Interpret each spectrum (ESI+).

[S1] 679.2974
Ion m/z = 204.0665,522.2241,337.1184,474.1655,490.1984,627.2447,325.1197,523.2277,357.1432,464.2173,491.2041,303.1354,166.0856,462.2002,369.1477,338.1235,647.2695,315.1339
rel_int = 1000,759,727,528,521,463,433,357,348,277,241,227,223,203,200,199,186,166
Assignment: C35H43N4O10+; most likely C35H42N4O10 as [M+H]+. No structure assigned. Class: Tetrapyrroles and derivatives. Retention 258 s.
Ranked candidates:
Hv-NCC-1, COC(=O)C1C(=O)c2c([nH]c(Cc3[nH]c(C=O)c(C)c3CCO)c2C)C1c1[nH]c(CC2NC(=O)C(C(O)CO)=C2C)c(C)c1CCC(=O)O as [M+H]+: 48%
COC(=O)C1C(=O)c2c([nH]c(Cc3[nH]c(C=O)c(C)c3CCO)c2C)C1c1[nH]c(CC2OC(=O)C(C3CO3)=C2C)c(C)c1CCC(=O)O as [M+NH4]+ (in silico): 4%
not listed: 48%
Peak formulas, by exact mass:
627.2447 C34H35N4O8+ (loss of CH8O2)
522.2241 C28H32N3O7+
490.1984 C27H28N3O6+
464.2173 C23H32N2O8+•
369.1477 C20H21N2O5+
337.1184 C19H17N2O4+
325.1197 C18H17N2O4+
315.1339 C17H19N2O4+
303.1354 C16H19N2O4+
204.0665 C11H10NO3+
166.0856 C7H10N4O+•

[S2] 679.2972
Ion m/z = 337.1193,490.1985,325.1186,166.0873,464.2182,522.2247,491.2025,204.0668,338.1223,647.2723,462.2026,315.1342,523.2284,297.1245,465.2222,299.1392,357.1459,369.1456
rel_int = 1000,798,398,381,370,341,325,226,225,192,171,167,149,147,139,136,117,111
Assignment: [M+H]+ of C35H42N4O10; best candidate, uncertain: Hv-NCC-1, COC(=O)C1C(=O)c2c([nH]c(Cc3[nH]c(C=O)c(C)c3CCO)c2C)C1c1[nH]c(CC2NC(=O)C(C(O)CO)=C2C)c(C)c1CCC(=O)O. Class: Tetrapyrroles and derivatives. Retention 262 s.
Ranked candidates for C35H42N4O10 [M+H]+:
Hv-NCC-1, COC(=O)C1C(=O)c2c([nH]c(Cc3[nH]c(C=O)c(C)c3CCO)c2C)C1c1[nH]c(CC2NC(=O)C(C(O)CO)=C2C)c(C)c1CCC(=O)O: 69%
not listed: 31%
Peak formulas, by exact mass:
647.2723 C34H39N4O9+ (loss of CH4O)
522.2247 C28H32N3O7+
490.1985 C27H28N3O6+
464.2182 C26H30N3O5+
462.2026 C26H28N3O5+
369.1456 C20H21N2O5+
357.1459 C19H21N2O5+
337.1193 C19H17N2O4+
325.1186 C18H17N2O4+
315.1342 C17H19N2O4+
299.1392 C17H19N2O3+
297.1245 C17H17N2O3+
204.0668 C11H10NO3+
166.0873 C9H12NO2+

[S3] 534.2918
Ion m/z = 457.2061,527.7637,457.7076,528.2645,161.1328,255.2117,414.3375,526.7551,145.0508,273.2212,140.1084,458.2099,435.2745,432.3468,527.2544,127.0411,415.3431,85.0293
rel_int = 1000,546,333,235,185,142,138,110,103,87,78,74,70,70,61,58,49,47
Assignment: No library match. Formula: undetermined. Fragments with one fitting formula: 161.1328 C12H17+, 140.1084 C8H14NO+. Retention 264 s.

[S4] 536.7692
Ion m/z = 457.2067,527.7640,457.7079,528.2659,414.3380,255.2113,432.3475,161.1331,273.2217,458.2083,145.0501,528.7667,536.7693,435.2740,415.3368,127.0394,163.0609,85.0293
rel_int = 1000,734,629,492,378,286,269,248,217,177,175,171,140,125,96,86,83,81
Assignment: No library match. Formula: undetermined. Fragments with one fitting formula: 161.1331 C12H17+, 85.0293 C4H5O2+. Retention 245 s.

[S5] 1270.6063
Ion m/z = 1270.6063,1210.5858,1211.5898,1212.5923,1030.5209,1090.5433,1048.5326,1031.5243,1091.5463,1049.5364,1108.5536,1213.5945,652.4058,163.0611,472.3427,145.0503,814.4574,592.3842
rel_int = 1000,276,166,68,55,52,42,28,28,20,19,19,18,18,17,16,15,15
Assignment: C58H96NO29+; most likely C58H95NO29 as [M+H]+. No structure assigned. Class: Steroids and steroid derivatives. Retention 243 s.
Ranked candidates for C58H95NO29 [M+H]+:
Esculeoside A, CC(=O)OC1CC(COC2OC(CO)C(O)C(O)C2O)CNC12OC1CC3C4CCC5CC(OC6OC(CO)C(OC7OC(CO)C(O)C(OC8OCC(O)C(O)C8O)C7OC7OC(CO)C(O)C(O)C7O)C(O)C6O)CCC5(C)C4CCC3(C)C1C2C: 47%
CC(=O)OC1C(OC2OC(CO)C(O)C(O)C2O)C(C)CNC12OC1CC3C4CCC5CC(OC6OC(CO)C(OC7OC(CO)C(O)C(OC8OCC(O)C(O)C8O)C7OC7OC(CO)C(O)C(O)C7O)C(O)C6O)CCC5(C)C4CCC3(C)C1C2C: 9%
CC(=O)OC1CC(COC2OC(CO)C(O)C(O)C2O)CNC12OC1CC3C4CCC5CC(OC6OC(CO)C(OC7OC(CO)C(OC8OCC(O)C(O)C8O)C(O)C7OC7OC(CO)C(O)C(O)C7O)C(O)C6O)CCC5(C)C4CCC3(C)C1C2C: 9%
CC(=O)OC1CC(COC2OC(CO)C(O)C(O)C2O)CNC12OC1CC3C4CCC5CC(OC6OC(CO)C(OC7OC(CO)C(O)C(O)C7OC7OC(CO)C(O)C(OC8OCC(O)C(O)C8O)C7O)C(O)C6O)CCC5(C)C4CCC3(C)C1C2C: 6%
not listed: 29%
Peak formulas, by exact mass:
1270.6063 C58H96NO29+ precursor
1210.5858 C56H92NO27+ (loss of C2H4O2)
1108.5536 C52H86NO24+
1091.5463 C56H83O21+
1090.5433 C52H84NO23+
1048.5326 C50H82NO22+
1031.5243 C46H81NO24+•
1030.5209 C50H80NO21+
472.3427 C29H46NO4+
163.0611 C6H11O5+
145.0503 C6H9O4+

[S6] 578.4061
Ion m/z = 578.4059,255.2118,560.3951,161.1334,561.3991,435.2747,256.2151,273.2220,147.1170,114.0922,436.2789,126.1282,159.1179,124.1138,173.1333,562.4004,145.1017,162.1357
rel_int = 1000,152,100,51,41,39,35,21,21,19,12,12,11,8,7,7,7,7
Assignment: Likely CC1CCC2(NC1)OC1CC3C4CCC5CC(OC6OC(CO)C(O)C(O)C6O)CCC5(C)C4CCC3(C)C1C2C or a close isomer (C33H55NO7, [M+H]+). Class: Steroids and steroid derivatives. Retention 274 s.
Ranked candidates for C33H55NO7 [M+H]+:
CC1CCC2(NC1)OC1CC3C4CCC5CC(OC6OC(CO)C(O)C(O)C6O)CCC5(C)C4CCC3(C)C1C2C: 71%
not listed: 29%
Peak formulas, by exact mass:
578.4059 C33H56NO7+ precursor
560.3951 C33H54NO6+ (loss of H2O)
435.2747 C25H39O6+
273.2220 C19H29O+
255.2118 C19H27+
173.1333 C13H17+
161.1334 C12H17+
159.1179 C12H15+
147.1170 C11H15+
145.1017 C11H13+
126.1282 C8H16N+
114.0922 C6H12NO+

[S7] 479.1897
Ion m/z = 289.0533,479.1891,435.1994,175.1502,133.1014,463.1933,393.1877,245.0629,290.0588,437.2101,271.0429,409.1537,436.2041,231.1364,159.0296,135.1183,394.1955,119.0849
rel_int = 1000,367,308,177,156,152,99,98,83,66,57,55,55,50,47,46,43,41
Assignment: C22H32NaO10+; most likely C22H32O10 as [M+Na]+. No structure assigned. Retention 259 s.
Ranked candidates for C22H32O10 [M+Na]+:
CC1=CC(=O)CC(C)(C)C1C=CC(C)OC1OC(COC(=O)CC(=O)O)C(O)C(O)C1O (in silico): 14%
CC(=O)C=CC1C(C)=CC(OC2OC(COC(=O)CC(=O)O)C(O)C(O)C2O)CC1(C)C (in silico): 3%
not listed: 83%
Peak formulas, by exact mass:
479.1891 C22H32NaO10+ precursor
435.1994 C21H32NaO8+ (loss of CO2)
289.0533 C9H14NaO9+
271.0429 C9H12NaO8+
245.0629 C8H14NaO7+
231.1364 C13H20NaO2+
159.0296 C6H7O5+
135.1183 C10H15+
133.1014 C10H13+

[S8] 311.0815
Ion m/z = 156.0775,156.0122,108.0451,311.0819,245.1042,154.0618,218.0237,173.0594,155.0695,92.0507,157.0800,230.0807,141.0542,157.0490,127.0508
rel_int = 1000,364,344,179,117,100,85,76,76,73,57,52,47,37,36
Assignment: [M+H]+ of C12H14N4O4S, probably Sulfadimethoxine, COc1cc(NS(=O)(=O)c2ccc(N)cc2)nc(OC)n1. Class: Benzene and substituted derivatives. Retention 260 s.
Ranked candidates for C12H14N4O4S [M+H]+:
Sulfadimethoxine, COc1cc(NS(=O)(=O)c2ccc(N)cc2)nc(OC)n1: 79%
sulphamoprine, COc1cc(OC)nc(NS(=O)(=O)c2ccc(N)cc2)n1: 9%
Sulfadoxine, COc1ncnc(NS(=O)(=O)c2ccc(N)cc2)c1OC: 5%
not listed: 7%
Peak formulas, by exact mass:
311.0819 C12H15N4O4S+ precursor
245.1042 C12H13N4O2+ (loss of H2O2S)
218.0237 C6H8N3O4S+ (loss of C6H7N)
156.0775 C6H10N3O2+
156.0122 C6H6NO2S+
154.0618 C6H8N3O2+
108.0451 C6H6NO+
92.0507 C6H6N+

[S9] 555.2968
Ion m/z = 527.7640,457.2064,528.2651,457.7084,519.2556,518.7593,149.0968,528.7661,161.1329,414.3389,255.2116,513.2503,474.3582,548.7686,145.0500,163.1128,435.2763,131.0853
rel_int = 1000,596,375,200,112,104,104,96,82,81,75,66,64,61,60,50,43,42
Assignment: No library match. Formula: undetermined. Fragments with one fitting formula: 163.1128 C11H15O+, 161.1329 C12H17+, 149.0968 C10H13O+. Retention 272 s.

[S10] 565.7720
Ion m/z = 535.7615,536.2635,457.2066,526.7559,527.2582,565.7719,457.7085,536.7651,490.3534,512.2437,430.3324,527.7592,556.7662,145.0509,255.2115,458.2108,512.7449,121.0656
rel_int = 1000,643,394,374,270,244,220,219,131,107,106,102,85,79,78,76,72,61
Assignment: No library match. Formula: undetermined. Mass differences fit CH2O to 535.7615. Fragments with one fitting formula: 121.0656 C8H9O+. Retention 253 s.

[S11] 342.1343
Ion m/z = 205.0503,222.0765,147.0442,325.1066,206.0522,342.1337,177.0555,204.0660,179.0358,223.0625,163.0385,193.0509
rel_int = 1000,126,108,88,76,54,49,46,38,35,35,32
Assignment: [M+H]+ of C19H19NO5, probably O=C1CC(c2ccc(O)cc2)Oc2cc(O)c(C3CCCN3)c(O)c21. Class: Flavonoids. Retention 247 s.
Ranked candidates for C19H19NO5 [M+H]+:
O=C1CC(c2ccc(O)cc2)Oc2cc(O)c(C3CCCN3)c(O)c21: 77%
not listed: 23%
Peak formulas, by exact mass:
342.1337 C19H20NO5+ precursor
222.0765 C11H12NO4+
205.0503 C11H9O4+
204.0660 C11H10NO3+
177.0555 C10H9O3+
147.0442 C9H7O2+

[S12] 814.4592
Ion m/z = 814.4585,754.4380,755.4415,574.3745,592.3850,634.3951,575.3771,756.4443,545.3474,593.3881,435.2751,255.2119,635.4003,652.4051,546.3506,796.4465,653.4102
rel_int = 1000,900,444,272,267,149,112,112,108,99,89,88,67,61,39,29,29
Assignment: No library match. Formula: undetermined. Mass differences fit C2H4O2 to 754.4380, C6H12O6 to 634.3951. Retention 243 s.

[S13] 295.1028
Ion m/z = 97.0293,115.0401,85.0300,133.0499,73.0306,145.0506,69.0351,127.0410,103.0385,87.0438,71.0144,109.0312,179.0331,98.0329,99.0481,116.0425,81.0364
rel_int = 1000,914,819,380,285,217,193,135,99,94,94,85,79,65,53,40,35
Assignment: Ion formula C11H19O9+; adduct and structure open. A better scan would help confirm this. Retention 242 s.
Ranked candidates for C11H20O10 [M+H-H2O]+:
Vicianose, OC1COC(OCC2OC(O)C(O)C(O)C2O)C(O)C1O: 4%
beta-Gal-(1->3)-Ara, OCC1OC(OC2C(O)COC(O)C2O)C(O)C(O)C1O: 3%
Glcp-(1<->1)-Xylp, OCC1OC(OC2OCC(O)C(O)C2O)C(O)C(O)C1O: 3%
not listed: 90%
Peak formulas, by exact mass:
145.0506 C6H9O4+
133.0499 C5H9O4+
115.0401 C5H7O3+
103.0385 C4H7O3+
97.0293 C5H5O2+
87.0438 C4H7O2+

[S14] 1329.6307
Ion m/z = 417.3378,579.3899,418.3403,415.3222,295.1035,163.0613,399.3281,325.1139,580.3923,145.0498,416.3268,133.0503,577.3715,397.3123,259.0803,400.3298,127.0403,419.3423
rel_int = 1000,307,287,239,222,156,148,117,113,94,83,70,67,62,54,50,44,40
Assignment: Ion formula probably C61H101O31+. Retention 268 s.
Peak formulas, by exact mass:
417.3378 C27H45O3+
415.3222 C27H43O3+
399.3281 C27H43O2+
397.3123 C27H41O2+
325.1139 C12H21O10+
295.1035 C11H19O9+
163.0613 C6H11O5+
145.0498 C6H9O4+
133.0503 C5H9O4+
127.0403 C6H7O3+

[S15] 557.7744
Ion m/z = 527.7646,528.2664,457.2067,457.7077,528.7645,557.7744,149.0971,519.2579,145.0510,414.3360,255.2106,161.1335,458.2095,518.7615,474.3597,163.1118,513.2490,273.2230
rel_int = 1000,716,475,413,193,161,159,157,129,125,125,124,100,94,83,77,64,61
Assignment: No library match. Formula: undetermined. Mass differences fit CH2O to 527.7646. Fragments with one fitting formula: 161.1335 C12H17+, 149.0971 C10H13O+. Retention 275 s.

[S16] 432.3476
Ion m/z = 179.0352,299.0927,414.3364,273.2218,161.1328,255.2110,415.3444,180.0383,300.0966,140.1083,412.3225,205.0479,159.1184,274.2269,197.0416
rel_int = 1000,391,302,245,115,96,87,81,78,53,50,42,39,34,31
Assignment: Ion formula C27H46NO3+; adduct and structure open. A better scan would help confirm this. Retention 265 s.

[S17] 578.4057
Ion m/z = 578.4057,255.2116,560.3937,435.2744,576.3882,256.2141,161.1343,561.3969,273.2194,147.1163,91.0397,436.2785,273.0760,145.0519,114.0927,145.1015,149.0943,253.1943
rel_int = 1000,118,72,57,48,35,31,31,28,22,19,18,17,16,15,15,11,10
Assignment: Ion formula C33H56NO7+; adduct and structure open. A better scan would help confirm this. Retention 256 s.

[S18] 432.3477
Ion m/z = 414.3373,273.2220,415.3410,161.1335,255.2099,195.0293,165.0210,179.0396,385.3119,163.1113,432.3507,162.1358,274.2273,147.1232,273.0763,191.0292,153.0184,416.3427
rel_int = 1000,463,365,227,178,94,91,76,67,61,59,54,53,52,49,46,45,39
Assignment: C27H46NO3+; most likely C27H45NO3 as [M+H]+. No structure assigned. Class: Steroids and steroid derivatives. A better scan would help confirm this. Retention 250 s.
Ranked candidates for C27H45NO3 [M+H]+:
CC1CNC2C(C)C3C(CC4C5CCC6CC(O)CCC6(C)C5CCC43C)OC2(O)C1: 32%
CC1CNC2(CC1O)OC1CC3C4CCC5CC(O)CCC5(C)C4CCC3(C)C1C2C: 5%
Peimine, CC1CCC2N(C1)CC1C3CC4C(CC(O)C5CC(O)CCC54C)C3CCC1C2(C)O: 3%
not listed: 60%
Peak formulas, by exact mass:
432.3507 C27H46NO3+ precursor
414.3373 C27H44NO2+ (loss of H2O)
385.3119 C26H41O2+ (loss of CH5NO)
273.2220 C19H29O+
161.1335 C12H17+

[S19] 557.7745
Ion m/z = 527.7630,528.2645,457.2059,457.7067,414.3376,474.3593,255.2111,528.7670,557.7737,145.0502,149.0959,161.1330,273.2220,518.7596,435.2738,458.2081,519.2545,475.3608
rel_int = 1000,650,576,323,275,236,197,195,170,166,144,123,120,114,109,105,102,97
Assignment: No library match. Formula: undetermined. Mass differences fit CH2O to 527.7630. Fragments with one fitting formula: 161.1330 C12H17+. Retention 258 s.

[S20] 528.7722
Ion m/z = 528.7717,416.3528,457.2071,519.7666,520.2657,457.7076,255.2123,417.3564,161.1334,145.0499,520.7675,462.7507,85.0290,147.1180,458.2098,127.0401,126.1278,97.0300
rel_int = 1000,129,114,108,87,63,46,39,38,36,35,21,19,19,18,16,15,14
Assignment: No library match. Formula: undetermined. Fragments with one fitting formula: 161.1334 C12H17+, 147.1180 C11H15+, 127.0401 C6H7O3+, 126.1278 C8H16N+, 85.0290 C4H5O2+. Retention 274 s.

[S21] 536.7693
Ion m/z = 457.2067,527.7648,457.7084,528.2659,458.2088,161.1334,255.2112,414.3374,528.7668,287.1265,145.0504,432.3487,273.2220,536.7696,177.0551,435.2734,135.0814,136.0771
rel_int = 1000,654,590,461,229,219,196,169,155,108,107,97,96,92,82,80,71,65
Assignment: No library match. Formula: undetermined. Fragments with one fitting formula: 161.1334 C12H17+, 136.0771 C8H10NO+, 135.0814 C9H11O+. Retention 249 s.

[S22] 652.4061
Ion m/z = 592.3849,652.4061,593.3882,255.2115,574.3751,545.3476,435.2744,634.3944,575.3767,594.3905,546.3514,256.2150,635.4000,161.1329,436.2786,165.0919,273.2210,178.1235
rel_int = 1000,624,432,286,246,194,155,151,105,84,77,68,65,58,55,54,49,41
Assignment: C35H58NO10+; most likely C35H57NO10 as [M+H]+. No structure assigned. Retention 254 s.
Ranked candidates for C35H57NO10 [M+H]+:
CC(=O)OC1CC(CO)CNC12OC1CC3C4CCC5CC(OC6OC(CO)C(O)C(O)C6O)CCC5(C)C4CCC3(C)C1C2C (in silico): 21%
not listed: 79%
Peak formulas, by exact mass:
652.4061 C35H58NO10+ precursor
634.3944 C35H56NO9+ (loss of H2O)
592.3849 C33H54NO8+ (loss of C2H4O2)
574.3751 C33H52NO7+ (loss of C2H6O3)
545.3476 C32H49O7+
435.2744 C25H39O6+
255.2115 C19H27+
178.1235 C11H16NO+
165.0919 C10H13O2+
161.1329 C12H17+

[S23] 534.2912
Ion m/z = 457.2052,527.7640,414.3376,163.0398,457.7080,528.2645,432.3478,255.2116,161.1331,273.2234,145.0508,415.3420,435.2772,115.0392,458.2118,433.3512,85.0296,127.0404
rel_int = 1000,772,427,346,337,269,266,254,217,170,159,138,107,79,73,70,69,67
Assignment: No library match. Formula: undetermined. Fragments with one fitting formula: 161.1331 C12H17+, 115.0392 C5H7O3+, 85.0296 C4H5O2+. Retention 245 s.

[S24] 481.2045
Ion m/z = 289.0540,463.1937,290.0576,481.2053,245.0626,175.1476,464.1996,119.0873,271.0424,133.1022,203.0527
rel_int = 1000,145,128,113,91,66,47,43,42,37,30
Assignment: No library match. Formula: undetermined. Mass differences fit H2O to 463.1937. Retention 263 s.

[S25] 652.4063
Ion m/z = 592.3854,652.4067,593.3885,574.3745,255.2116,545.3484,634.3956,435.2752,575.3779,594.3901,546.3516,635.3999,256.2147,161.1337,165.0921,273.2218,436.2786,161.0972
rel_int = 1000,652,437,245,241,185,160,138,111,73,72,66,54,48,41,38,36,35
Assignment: C35H58NO10+; most likely C35H57NO10 as [M+H]+. No structure assigned. Retention 253 s.
Ranked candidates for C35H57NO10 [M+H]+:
CC(=O)OC1CC(CO)CNC12OC1CC3C4CCC5CC(OC6OC(CO)C(O)C(O)C6O)CCC5(C)C4CCC3(C)C1C2C (in silico): 21%
not listed: 79%
Peak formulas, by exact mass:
652.4067 C35H58NO10+ precursor
634.3956 C35H56NO9+ (loss of H2O)
592.3854 C33H54NO8+ (loss of C2H4O2)
574.3745 C33H52NO7+ (loss of C2H6O3)
545.3484 C32H49O7+
435.2752 C25H39O6+
255.2116 C19H27+
165.0921 C10H13O2+
161.1337 C12H17+

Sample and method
Source given for the study: food metagenome
Instrument: maXis
Run details: method: C18 reversed-phase UHPLC, maXis Impact, positive mode; material: tomato; extract: ethanol
Data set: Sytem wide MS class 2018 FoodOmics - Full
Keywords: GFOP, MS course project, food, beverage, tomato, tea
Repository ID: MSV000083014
